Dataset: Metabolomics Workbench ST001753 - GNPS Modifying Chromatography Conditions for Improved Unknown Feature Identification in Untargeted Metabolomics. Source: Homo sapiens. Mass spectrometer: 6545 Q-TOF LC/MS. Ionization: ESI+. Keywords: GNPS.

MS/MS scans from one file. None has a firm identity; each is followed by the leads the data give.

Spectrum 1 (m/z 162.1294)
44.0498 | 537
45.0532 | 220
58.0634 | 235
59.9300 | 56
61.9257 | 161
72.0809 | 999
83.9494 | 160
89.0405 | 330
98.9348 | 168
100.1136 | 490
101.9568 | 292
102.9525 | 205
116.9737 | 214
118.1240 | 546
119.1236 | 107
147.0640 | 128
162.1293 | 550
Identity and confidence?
Losses from the precursor: HNCO to 119.1236. Low-mass fragments fit 72.0809 C4H10N+, 44.0498 C2H6N+.

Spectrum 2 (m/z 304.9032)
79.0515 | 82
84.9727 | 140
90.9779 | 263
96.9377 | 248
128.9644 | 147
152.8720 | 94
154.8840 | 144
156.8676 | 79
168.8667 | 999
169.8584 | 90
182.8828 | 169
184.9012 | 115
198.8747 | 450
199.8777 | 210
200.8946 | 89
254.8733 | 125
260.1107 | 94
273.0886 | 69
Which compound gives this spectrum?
Reads as inorganic or metal-containing ion. (p = 0.80)

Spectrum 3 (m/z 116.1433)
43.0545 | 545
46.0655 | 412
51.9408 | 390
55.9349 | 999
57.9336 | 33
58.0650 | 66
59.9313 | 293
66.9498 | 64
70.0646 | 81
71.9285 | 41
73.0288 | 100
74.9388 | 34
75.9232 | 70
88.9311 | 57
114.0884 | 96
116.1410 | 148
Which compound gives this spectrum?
Ion C7H18N+, likely [M+H]+ of C7H17N; structure open. Some main peaks are unassigned, so the spectrum may be mixed.

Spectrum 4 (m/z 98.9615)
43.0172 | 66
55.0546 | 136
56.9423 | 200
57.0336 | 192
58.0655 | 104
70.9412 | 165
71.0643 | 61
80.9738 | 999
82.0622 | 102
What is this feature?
Reads as inorganic or metal-containing ion. (p = 0.80)

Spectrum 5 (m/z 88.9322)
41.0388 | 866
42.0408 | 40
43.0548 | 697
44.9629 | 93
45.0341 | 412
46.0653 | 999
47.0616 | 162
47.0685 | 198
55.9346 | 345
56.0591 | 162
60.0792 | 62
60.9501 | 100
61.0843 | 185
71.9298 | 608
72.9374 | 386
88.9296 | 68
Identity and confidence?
Likely iron adduct ion: FeHO2+. (p = 0.97)

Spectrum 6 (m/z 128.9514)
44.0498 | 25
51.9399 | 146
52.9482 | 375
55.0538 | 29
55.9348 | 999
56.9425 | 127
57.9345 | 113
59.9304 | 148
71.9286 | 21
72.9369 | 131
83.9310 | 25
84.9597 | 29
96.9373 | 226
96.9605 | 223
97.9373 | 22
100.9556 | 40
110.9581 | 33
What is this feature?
Reads as inorganic or metal-containing ion. (p = 0.80)

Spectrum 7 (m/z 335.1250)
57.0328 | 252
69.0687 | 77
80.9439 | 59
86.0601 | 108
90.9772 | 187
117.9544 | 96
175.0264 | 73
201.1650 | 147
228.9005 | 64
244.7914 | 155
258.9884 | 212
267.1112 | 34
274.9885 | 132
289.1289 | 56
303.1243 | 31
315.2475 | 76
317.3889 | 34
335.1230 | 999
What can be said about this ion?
Low-mass fragments fit 86.0601 C4H8NO+, 57.0328 C3H5O+.

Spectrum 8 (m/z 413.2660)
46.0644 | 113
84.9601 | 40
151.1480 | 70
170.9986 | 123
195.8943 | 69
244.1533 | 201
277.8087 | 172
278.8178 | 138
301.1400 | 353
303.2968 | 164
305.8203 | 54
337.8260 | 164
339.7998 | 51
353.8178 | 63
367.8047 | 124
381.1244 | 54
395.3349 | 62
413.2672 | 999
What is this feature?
Low-mass fragments fit 151.1480 C11H19+, 46.0644 C2H8N+.
